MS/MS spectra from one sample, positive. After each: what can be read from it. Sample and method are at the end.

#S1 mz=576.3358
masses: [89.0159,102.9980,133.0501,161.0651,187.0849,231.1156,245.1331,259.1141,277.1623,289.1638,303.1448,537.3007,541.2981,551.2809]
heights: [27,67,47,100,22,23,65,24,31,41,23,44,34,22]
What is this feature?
Losses from the precursor: H2O + NH3 to 541.2981. Formula: undetermined. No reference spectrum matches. RT = 2.8 min

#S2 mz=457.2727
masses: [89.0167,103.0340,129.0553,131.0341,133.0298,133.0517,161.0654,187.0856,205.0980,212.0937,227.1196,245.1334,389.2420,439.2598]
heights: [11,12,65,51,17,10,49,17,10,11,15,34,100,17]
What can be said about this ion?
Low-mass fragments fit 131.0341 C5H7O4+. Formula: undetermined. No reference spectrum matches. RT = 2.9 min

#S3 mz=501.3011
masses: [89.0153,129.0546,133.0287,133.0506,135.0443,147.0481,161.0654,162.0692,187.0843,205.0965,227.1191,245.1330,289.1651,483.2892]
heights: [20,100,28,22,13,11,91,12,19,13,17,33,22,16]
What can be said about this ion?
Losses from the precursor: H2O to 483.2892. Low-mass fragments fit 133.0506 C6H5N4+, 129.0546 C6H9O3+. Formula: undetermined. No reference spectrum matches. RT = 2.9 min

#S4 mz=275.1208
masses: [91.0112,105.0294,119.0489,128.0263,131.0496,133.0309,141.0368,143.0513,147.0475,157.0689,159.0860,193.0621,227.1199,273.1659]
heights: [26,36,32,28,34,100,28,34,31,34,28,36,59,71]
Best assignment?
Formula: undetermined. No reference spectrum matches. RT = 2.9 min

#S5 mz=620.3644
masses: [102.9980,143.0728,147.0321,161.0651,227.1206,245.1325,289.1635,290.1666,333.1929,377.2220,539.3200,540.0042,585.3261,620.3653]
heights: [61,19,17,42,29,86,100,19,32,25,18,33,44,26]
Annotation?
Losses from the precursor: H2O + NH3 to 585.3261. Formula: undetermined. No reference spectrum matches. RT = 3.0 min

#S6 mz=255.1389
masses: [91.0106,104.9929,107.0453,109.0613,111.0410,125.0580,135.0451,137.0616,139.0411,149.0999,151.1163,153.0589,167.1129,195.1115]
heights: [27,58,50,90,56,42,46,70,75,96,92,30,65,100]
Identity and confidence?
Formula: undetermined. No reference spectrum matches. RT = 3.0 min

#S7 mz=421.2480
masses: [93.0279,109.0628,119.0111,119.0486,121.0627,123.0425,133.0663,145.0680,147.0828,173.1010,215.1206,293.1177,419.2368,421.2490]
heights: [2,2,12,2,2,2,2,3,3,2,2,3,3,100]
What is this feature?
Formula: undetermined. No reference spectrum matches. RT = 3.0 min

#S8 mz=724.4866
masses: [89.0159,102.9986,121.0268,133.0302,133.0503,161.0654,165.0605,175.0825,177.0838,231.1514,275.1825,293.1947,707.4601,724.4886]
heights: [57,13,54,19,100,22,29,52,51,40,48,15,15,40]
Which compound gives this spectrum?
Losses from the precursor: NH3 to 707.4601. Formula: undetermined. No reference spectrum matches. RT = 3.0 min

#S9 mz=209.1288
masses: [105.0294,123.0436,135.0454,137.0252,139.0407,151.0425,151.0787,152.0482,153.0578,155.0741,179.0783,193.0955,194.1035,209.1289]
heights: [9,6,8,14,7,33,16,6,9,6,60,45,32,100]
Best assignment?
Ion formula probably C11H17N2O2+. The call may need more than this one scan. RT = 3.1 min

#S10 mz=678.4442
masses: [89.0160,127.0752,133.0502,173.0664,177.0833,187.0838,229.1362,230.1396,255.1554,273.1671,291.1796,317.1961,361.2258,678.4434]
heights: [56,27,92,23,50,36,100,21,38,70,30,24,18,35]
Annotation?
Low-mass fragments fit 127.0752 C7H11O2+. Formula: undetermined. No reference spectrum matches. RT = 3.1 min

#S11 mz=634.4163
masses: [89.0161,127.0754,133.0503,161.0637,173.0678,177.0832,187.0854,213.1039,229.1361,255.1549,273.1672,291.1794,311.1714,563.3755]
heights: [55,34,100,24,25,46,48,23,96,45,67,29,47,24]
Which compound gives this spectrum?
Low-mass fragments fit 127.0754 C7H11O2+. Formula: undetermined. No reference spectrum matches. RT = 3.1 min

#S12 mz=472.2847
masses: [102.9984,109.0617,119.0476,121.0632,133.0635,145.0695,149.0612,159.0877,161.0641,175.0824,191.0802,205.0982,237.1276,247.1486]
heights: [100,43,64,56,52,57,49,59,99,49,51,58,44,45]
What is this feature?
Formula: undetermined. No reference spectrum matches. RT = 3.2 min

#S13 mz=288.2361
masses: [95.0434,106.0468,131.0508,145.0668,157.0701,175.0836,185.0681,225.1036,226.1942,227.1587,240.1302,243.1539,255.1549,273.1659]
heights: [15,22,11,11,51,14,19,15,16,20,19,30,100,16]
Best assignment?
Formula: undetermined. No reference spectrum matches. RT = 3.3 min

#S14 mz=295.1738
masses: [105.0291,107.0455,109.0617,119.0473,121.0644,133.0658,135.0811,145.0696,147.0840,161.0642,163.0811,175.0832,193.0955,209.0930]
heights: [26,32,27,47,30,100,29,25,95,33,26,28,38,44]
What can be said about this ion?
Low-mass fragments fit 121.0644 C8H9O+. Formula: undetermined. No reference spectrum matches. RT = 3.3 min

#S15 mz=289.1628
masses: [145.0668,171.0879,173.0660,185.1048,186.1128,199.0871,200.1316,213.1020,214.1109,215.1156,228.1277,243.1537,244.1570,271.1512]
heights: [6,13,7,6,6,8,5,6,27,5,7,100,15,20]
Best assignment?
Losses from the precursor: H2O to 271.1512. Low-mass fragments fit 171.0879 C6H11N4O2+. Formula: undetermined. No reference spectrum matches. RT = 3.3 min

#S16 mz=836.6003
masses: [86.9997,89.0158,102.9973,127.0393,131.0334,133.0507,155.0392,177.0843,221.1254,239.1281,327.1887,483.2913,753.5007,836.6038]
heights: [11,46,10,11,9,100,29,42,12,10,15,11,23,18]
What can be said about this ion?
Low-mass fragments fit 133.0507 C6H5N4+, 127.0393 C6H7O3+. Formula: undetermined. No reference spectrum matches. RT = 3.3 min

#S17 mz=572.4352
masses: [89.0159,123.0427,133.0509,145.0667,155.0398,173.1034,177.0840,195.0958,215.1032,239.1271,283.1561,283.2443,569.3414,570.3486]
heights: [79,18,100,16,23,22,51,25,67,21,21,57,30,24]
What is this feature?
Low-mass fragments fit 173.1034 C6H13N4O2+, 133.0509 C6H5N4+. Formula: undetermined. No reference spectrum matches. RT = 3.4 min

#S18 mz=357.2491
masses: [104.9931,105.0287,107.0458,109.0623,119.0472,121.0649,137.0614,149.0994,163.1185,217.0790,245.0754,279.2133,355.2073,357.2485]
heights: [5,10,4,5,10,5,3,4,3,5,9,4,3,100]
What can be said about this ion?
Low-mass fragments fit 121.0649 C8H9O+. Formula: undetermined. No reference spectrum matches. RT = 3.4 min

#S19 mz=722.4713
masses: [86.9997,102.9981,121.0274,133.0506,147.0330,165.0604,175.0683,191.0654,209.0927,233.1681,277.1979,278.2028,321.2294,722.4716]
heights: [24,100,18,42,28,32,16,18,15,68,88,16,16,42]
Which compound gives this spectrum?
Low-mass fragments fit 133.0506 C6H5N4+. Formula: undetermined. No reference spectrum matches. RT = 3.5 min

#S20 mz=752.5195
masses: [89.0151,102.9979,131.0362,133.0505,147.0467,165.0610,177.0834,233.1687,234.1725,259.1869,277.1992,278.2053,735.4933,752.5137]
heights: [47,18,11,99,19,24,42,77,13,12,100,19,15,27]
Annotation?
Losses from the precursor: NH3 to 735.4933. Low-mass fragments fit 133.0505 C6H5N4+. Formula: undetermined. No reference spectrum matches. RT = 3.5 min

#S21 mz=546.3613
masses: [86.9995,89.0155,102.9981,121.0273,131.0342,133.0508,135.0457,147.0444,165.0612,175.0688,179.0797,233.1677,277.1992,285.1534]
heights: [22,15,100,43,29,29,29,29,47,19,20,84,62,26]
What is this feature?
Low-mass fragments fit 133.0508 C6H5N4+, 131.0342 C5H7O4+. Formula: undetermined. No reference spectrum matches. RT = 3.5 min

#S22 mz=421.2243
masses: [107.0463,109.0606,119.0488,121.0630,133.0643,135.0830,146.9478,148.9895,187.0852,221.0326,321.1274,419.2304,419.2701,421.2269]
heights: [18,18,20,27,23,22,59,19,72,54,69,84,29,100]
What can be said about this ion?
Formula: undetermined. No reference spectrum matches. RT = 3.5 min

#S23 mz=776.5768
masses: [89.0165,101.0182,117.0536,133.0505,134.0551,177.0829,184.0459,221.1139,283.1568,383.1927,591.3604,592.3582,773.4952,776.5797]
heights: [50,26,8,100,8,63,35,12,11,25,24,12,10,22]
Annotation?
Low-mass fragments fit 133.0505 C6H5N4+. Formula: undetermined. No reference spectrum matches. RT = 3.6 min

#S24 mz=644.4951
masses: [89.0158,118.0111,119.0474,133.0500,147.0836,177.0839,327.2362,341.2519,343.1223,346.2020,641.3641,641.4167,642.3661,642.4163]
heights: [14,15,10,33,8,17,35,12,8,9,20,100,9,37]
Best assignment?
Low-mass fragments fit 133.0500 C5H9O4+. Formula: undetermined. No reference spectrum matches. RT = 3.6 min

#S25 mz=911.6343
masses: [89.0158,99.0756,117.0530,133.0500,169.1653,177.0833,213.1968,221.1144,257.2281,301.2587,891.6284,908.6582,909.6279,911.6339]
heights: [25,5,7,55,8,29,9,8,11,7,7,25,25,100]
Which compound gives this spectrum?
Losses from the precursor: HF to 891.6284. Low-mass fragments fit 133.0500 C5H9O4+. Formula: undetermined. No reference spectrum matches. RT = 3.6 min

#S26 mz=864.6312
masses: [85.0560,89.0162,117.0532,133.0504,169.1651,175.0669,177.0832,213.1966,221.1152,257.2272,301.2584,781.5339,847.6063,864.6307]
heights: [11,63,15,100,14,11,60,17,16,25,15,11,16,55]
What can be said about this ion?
Low-mass fragments fit 133.0504 C6H5N4+. Formula: undetermined. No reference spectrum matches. RT = 3.7 min

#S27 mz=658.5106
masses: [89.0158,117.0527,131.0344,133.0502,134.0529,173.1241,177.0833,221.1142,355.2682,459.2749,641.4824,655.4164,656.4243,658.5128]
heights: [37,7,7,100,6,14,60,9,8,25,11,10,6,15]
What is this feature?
Ion formula probably C33H72NO11+. The call may need more than this one scan. RT = 3.8 min

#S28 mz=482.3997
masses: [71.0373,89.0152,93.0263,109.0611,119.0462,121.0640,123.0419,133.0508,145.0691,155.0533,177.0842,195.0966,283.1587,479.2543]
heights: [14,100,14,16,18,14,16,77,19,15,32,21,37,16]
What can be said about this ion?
Low-mass fragments fit 133.0508 C6H5N4+. Formula: undetermined. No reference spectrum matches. RT = 3.9 min

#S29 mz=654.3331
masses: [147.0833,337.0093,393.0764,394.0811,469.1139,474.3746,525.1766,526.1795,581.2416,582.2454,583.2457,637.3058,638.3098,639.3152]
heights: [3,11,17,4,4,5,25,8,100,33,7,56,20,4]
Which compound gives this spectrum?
Ion formula probably C33H54NO8P2+. The call may need more than this one scan. Estimated probability 0.69. RT = 3.9 min.
Peak formulas, by exact mass: 581.2416 C29H43O8P2+ (loss of C4H11N); 637.3058 C33H51O8P2+ (loss of NH3)
Candidates for C33H50O8P2 [M+NH4]+, with the chance of each: 0.34 CC(C)(C)c1ccc(OP2(=O)OCC3(CO2)COP(=O)(Oc2ccc(C(C)(C)C)cc2C(C)(C)C)OC3)c(C(C)(C)C)c1; 0.66 none of these

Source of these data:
Sample origin: Pseudo-nitzschia multistriata
Instrument: impact HD
Sample: extract: methanol; C18 solid phase extraction; material: culture supernatant (exometabolome)
Dataset: Pseudo-nitzschia multistriata
Tags: Pseudo-nitzschia, Natural Products, Endometabolome, Exometabolome
